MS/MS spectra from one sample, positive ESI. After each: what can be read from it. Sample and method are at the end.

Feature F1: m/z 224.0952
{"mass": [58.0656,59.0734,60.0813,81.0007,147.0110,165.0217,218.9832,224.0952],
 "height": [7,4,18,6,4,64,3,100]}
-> Mass differences fit C3H9N to 165.0217. Ranked ion formulas (unconfirmed): C8H18NO4S+ (score 0.85, explains 84%); C11H15ClN3+ (score 0.11, explains 56%). The first would be C8H17NO4S as [M+H]+. If C8H18NO4S+: main product ions: 165.0217 C5H9O4S+, 147.0110 C5H7O3S+, 81.0007 CH5O2S+, 60.0813 C3H10N+, 58.0656 C3H8N+. Observed at 0.4 min.

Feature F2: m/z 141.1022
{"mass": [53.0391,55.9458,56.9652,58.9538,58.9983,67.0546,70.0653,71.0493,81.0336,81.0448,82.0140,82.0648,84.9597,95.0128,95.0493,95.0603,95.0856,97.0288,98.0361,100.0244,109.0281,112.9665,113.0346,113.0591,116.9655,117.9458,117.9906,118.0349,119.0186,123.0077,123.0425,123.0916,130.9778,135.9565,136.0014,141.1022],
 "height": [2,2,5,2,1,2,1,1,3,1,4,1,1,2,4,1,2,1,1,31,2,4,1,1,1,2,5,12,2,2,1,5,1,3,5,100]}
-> Ion formula probably C7H13N2O+. Observed at 0.4 min.

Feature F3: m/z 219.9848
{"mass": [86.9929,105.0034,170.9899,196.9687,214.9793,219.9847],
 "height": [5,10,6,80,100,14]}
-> Likely inorganic or metal-containing ion. Observed at 0.3 min.

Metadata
Source given for the study: environmental samples
Mass spectrometer: Q Exactive
Preparation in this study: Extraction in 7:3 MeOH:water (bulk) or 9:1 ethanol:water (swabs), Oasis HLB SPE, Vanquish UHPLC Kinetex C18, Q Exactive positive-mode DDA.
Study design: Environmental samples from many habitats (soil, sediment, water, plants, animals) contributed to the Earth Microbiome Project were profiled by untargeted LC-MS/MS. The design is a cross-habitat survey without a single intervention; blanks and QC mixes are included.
Method: C18 reversed-phase, positive mode, Q Exactive DDA
Dataset: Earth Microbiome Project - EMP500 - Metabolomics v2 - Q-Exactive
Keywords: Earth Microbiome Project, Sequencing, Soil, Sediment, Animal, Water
